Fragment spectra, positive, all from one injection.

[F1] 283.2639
STRONG [over 25%]: 69.0702 [C5H9+], 93.0716, 95.0843, 97.0656 [C6H9O+ (loss of C12H26O)], 97.1003, 107.0859 [C8H11+ (loss of C10H24O2)], 109.1004 [C8H13+ (loss of C10H22O2)], 111.0806 [C7H11O+ (loss of C11H24O)], 121.1001, 135.1169 [C10H15+ (loss of C8H20O2)], 149.1335 [C11H17+ (loss of C7H18O2)], 163.1509, 177.1660, 247.2426 [C18H31+ (loss of 2 H2O)]
Call: Ion C18H35O2+, likely [M+H]+ of C18H34O2; structure open. A better scan would help confirm this. Retention 9.1 min.

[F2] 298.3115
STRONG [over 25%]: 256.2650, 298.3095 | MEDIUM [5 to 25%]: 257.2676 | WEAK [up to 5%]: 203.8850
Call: Best ion formula, uncertain: C19H40NO+. Retention 9.3 min.

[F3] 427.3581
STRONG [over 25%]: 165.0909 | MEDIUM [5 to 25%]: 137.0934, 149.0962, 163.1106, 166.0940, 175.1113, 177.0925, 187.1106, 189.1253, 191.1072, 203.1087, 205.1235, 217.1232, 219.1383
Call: By mass alone: 149.0962 C10H13O+. Candidate ion formulas, none certain: C29H47O2+, score 0.45. Retention 8.8 min.

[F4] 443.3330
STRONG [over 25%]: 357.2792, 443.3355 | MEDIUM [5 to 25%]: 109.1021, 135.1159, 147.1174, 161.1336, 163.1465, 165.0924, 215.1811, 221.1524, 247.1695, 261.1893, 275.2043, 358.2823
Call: By mass alone: 147.1174 C11H15+. Retention 8.3 min.

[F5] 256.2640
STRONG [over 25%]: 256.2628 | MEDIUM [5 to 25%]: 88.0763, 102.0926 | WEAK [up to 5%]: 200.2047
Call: Ion C16H34NO+, likely [M+H]+ of C16H33NO; structure open. Retention 8.3 min.

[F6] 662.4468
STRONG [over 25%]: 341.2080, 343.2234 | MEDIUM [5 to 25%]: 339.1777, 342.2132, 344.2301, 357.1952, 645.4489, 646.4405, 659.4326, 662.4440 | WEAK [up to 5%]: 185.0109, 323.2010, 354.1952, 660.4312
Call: No annotation. Retention 9.1 min.

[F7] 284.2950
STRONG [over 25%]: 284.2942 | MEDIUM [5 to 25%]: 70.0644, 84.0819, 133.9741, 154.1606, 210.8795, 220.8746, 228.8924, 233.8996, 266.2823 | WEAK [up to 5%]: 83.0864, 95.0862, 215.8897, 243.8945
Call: Best ion formula, uncertain: C18H38NO+. Retention 9.8 min.

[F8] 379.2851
STRONG [over 25%]: 95.0490 [C6H7O+], 113.0602 [C6H9O2+] | MEDIUM [5 to 25%]: 81.0701 [C6H9+], 93.0707 [C7H9+], 95.0858 [C7H11+], 103.0399 [C4H7O3+], 105.0702 [C8H9+], 107.0849 [C8H11+], 109.1007 [C8H13+], 121.1022 [C9H13+], 131.0863 [C10H11+], 133.1015 [C10H13+], 135.1133, 143.0859 [C11H11+]
Call: Ion C23H39O4+, likely [M+H]+ of C23H38O4; structure open. Retention 8.5 min.
Chance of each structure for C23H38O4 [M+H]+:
- Persenone A, CCCCCC=CCC=CCCCCCC=CC(=O)CC(O)COC(C)=O 0.49
- not listed 0.51

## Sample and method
Source given for the study: food metagenome
MS platform: maXis
Study design: Demo dataset of untargeted metabolomics of food and stool samples extracted in ethanol following FoodOmics protocols.
Method: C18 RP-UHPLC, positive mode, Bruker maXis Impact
Extract: ethanol
Project: Metabolomics2018 demo data
Keywords: food, stool, GFOP
MassIVE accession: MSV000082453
